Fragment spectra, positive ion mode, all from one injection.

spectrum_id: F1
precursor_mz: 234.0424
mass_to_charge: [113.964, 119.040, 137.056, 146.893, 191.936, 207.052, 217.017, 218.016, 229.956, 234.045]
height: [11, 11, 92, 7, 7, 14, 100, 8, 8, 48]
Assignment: C8H12NO5S+; most likely C8H11NO5S as [M+H]+. No structure assigned. Class: Organic sulfuric acids and derivatives. This scan alone may not settle the call. Estimated probability 0.93. RT 26 s.
Annotated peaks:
234.045 C8H12NO5S+ precursor
217.017 C8H9O5S+ (NH3 lost)
113.964 C3NO2S+
Possible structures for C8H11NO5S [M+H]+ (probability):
dopamine 3-O-sulfate, NCCc1ccc(O)c(OS(=O)(=O)O)c1, p=0.36
dopamine 4-O-sulfate, NCCc1ccc(OS(=O)(=O)O)c(O)c1, p=0.10
none of these, p=0.54

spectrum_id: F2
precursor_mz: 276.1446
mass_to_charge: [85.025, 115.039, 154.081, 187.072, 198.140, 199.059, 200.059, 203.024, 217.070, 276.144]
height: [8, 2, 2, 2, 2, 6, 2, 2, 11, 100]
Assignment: Best ion formula, uncertain: C12H22NO6+. Class: Fatty Acyls. Estimated probability 0.86. RT 27 s.
Annotated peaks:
276.144 C12H22NO6+ precursor
217.070 C9H13O6+ (C3H9N lost)
199.059 C9H11O5+ (C3H11NO lost)
115.039 C5H7O3+

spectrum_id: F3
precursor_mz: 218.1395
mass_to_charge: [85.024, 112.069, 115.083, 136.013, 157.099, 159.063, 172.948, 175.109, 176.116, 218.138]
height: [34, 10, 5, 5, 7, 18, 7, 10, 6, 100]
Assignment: Ion formula C10H20NO4+; adduct and structure open. RT 29 s.

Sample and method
Source: Homo sapiens
Instrument: maXis
Sample metadata: material: urine; clinical group: healthy
Title: DrugMetabolism
Keywords: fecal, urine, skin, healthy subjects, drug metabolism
